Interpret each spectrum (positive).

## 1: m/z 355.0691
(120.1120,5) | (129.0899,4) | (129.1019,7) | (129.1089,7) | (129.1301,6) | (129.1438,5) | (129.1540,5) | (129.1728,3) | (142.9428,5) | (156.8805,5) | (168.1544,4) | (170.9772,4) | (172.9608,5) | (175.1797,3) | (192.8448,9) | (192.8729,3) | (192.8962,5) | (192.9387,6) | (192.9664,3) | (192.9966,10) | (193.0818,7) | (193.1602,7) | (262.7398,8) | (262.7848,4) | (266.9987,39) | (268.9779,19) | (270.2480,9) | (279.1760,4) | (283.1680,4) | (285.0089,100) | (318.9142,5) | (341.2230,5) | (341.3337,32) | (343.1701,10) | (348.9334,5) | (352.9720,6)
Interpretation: Reads as siloxane background ion. A better scan would help confirm this. (p = 0.93). Observed at 12 s.

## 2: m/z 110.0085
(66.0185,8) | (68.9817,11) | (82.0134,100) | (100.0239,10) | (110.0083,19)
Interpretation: Probably not a sample metabolite as such: magnesium adduct ion, MgC3H4NO2+. (p = 0.71). Observed at 49 s.

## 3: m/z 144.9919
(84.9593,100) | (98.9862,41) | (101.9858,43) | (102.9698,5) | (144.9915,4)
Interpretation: Reads as inorganic or metal-containing ion. (p = 0.80). Observed at 50 s.

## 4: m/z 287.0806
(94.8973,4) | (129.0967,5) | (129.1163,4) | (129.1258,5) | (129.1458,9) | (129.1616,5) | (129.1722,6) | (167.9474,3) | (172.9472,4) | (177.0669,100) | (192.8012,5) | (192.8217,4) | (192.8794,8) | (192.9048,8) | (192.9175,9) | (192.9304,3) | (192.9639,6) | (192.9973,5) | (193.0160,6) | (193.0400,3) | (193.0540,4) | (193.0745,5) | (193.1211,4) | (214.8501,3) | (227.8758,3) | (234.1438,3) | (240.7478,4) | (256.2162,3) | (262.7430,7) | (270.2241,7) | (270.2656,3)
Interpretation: Best ion formula, uncertain: C9H21O6P2+. A better scan would help confirm this. (p = 0.73). Observed at 68 s.
Fragment ions: 177.0669: C7H14O3P+
Structure candidates for C9H20O6P2 [M+H]+, most likely first: 29% CCC1(COP(C)(=O)OC)COP(C)(=O)OC1; 71% something else

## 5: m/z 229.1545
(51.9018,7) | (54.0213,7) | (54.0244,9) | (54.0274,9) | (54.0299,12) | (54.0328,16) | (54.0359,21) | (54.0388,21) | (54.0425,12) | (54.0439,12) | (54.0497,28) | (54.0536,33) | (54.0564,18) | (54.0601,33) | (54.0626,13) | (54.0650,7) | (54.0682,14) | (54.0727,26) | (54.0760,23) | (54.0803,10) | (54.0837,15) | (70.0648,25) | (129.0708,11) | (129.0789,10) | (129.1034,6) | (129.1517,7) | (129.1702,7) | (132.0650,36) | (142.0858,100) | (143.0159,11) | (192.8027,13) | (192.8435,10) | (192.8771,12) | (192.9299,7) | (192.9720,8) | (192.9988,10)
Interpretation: Best ion formula, uncertain: C11H21N2O3+. Much of the strong signal is not assigned to this ion. Observed at 74 s.

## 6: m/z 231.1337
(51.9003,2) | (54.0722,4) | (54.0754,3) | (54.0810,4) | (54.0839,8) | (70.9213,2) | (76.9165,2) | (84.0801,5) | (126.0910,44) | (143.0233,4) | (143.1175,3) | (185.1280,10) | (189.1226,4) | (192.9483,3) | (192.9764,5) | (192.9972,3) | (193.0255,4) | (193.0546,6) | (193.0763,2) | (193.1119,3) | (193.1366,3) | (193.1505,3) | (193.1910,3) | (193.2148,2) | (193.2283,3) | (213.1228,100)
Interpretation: Likely formula C10H18N2O4 ([M+H]+, ion C10H19N2O4+). Likely class: Carboxylic acids and derivatives. A better scan would help confirm this. (p = 0.81). Observed at 133 s.
Fragment ions: 213.1228: C10H17N2O3+; 185.1280: C9H17N2O2+; 126.0910: C7H12NO+; 84.0801: C5H10N+
Structure candidates for C10H18N2O4 [M+H]+, most likely first: 41% N,N'-Diacetyl-lysine, CC(=O)NCCCCC(NC(C)=O)C(=O)O; 59% something else

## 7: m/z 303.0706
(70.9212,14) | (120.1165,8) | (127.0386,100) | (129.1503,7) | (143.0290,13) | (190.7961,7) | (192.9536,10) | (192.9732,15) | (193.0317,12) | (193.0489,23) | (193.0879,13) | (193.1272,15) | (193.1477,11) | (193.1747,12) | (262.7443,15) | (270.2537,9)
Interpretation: Best ion formula, uncertain: C12H15O9+. Another ion of the same compound would help confirm this. (p = 0.60). Observed at 133 s.
Fragment ions: 193.0489: C10H9O4+; 127.0386: C6H7O3+

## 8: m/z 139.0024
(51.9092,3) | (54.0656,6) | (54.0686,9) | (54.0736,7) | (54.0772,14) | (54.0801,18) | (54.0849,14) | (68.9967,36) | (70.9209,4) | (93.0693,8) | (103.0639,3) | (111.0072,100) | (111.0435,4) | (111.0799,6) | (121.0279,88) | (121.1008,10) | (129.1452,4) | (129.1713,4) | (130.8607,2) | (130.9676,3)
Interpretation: Best ion formula, uncertain: C6H3O4+. The call may need more than this one scan. Much of the strong signal is not assigned to this ion. Observed at 152 s.

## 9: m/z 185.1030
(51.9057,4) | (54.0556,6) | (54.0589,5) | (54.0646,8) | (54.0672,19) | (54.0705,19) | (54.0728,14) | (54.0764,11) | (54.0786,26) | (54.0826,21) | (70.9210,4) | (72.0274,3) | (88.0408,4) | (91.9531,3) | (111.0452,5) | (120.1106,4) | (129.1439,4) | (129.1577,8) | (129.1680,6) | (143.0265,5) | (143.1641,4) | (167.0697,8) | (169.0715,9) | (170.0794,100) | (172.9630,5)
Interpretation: Likely formula C7H12N4O2 ([M+H]+, ion C7H13N4O2+). Much of the strong signal is not assigned to this ion. Observed at 165 s.

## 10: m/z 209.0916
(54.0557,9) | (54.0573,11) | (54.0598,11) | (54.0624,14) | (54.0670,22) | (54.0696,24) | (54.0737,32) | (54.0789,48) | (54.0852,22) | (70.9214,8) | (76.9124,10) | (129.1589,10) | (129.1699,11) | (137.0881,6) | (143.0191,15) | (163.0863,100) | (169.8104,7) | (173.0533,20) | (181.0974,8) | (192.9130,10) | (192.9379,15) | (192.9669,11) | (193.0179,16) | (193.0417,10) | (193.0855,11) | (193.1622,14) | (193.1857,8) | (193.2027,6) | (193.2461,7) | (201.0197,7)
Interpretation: Likely formula C10H12N2O3 ([M+H]+, ion C10H13N2O3+). Much of the strong signal is not assigned to this ion. Observed at 171 s.

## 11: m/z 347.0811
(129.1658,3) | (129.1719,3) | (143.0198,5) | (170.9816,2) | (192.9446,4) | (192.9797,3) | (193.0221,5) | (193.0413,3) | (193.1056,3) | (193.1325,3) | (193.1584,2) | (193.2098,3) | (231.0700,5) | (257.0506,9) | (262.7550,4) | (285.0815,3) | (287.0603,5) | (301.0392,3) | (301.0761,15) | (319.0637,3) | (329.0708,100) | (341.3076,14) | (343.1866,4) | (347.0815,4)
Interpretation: Precursor loses H2O to 329.0708, CH2O2 to 301.0761. No formula scored well. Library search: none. Observed at 176 s.

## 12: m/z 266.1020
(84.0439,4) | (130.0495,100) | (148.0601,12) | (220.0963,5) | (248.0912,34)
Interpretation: Tentatively N-Phenylacetylglutamic acid, O=C(O)CCC(NC(=O)Cc1ccccc1)C(=O)O (C13H15NO5, [M+H]+). Likely class: Carboxylic acids and derivatives. (p = 0.51). Observed at 331 s.
Fragment ions: 248.0912: C13H14NO4+; 220.0963: C12H14NO3+; 148.0601: C5H10NO4+; 130.0495: C5H8NO3+; 84.0439: C4H6NO+
Structure candidates for C13H15NO5 [M+H]+, most likely first: 51% N-Phenylacetylglutamic acid, O=C(O)CCC(NC(=O)Cc1ccccc1)C(=O)O; 49% something else

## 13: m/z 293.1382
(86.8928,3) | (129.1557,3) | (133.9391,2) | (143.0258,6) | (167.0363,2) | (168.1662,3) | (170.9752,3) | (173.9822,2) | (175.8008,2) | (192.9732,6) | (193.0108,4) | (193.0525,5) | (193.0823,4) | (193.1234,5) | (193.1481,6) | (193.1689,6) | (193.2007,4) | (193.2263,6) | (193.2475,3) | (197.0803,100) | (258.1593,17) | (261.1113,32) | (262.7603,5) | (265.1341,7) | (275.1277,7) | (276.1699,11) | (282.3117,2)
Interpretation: Best ion formula, uncertain: C16H21O5+. (p = 0.84). Observed at 384 s.
Fragment ions: 275.1277: C16H19O4+; 261.1113: C15H17O4+; 197.0803: C10H13O4+

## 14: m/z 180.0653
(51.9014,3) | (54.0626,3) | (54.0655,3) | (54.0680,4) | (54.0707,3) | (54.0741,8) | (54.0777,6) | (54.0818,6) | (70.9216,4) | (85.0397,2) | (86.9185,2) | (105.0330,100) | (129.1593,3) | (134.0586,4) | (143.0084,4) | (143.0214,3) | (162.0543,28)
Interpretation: [M+H]+ of C9H9NO3; a weak lead is Hippuric acid, O=C(O)CNC(=O)c1ccccc1 or something close to it. A better scan would help confirm this. (p = 0.61). Observed at 405 s.
Fragment ions: 162.0543: C9H8NO2+; 105.0330: C7H5O+
Structure candidates for C9H9NO3 [M+H]+, most likely first: 17% Hippuric acid, O=C(O)CNC(=O)c1ccccc1; 83% something else

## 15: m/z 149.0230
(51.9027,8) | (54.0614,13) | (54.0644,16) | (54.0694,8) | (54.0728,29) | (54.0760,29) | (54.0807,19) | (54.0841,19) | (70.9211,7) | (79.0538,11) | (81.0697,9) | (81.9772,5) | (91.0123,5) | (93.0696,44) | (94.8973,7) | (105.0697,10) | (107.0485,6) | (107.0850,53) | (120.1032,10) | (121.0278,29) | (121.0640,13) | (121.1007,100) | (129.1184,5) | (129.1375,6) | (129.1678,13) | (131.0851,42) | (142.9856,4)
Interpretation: Best ion formula, uncertain: C8H5O3+. A better scan would help confirm this. Much of the strong signal is not assigned to this ion. Observed at 409 s.

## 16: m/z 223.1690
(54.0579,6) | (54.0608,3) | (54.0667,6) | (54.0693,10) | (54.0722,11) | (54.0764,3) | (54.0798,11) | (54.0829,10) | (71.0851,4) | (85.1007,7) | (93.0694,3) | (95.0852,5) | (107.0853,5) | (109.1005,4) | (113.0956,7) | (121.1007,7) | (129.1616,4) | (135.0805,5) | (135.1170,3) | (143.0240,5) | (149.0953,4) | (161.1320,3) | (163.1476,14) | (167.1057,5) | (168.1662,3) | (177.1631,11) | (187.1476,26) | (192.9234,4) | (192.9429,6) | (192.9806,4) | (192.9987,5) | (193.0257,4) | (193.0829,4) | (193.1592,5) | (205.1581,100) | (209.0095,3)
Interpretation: Likely formula C14H22O2 ([M+H]+, ion C14H23O2+). (p = 0.82). Observed at 436 s.
Fragment ions: 205.1581: C14H21O+; 193.1592: C13H21O+; 187.1476: C14H19+; 177.1631: C13H21+; 167.1057: C10H15O2+; 163.1476: C12H19+; 135.0805: C9H11O+; 121.1007: C9H13+; 113.0956: C7H13O+; 109.1005: C8H13+; 107.0853: C8H11+; 95.0852: C7H11+; 85.1007: C6H13+

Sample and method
Sample origin: Homo sapiens
Mass spectrometer: LTQ Orbitrap
Treatment: bilberry (Vaccinium myrtillus) supplement
Material: urine
Time: 24 h
Method: positive ionization, DDA, LTQ Orbitrap
Title: FBMN Bilberry Blueberry Intervention Human Trial Urine
Repository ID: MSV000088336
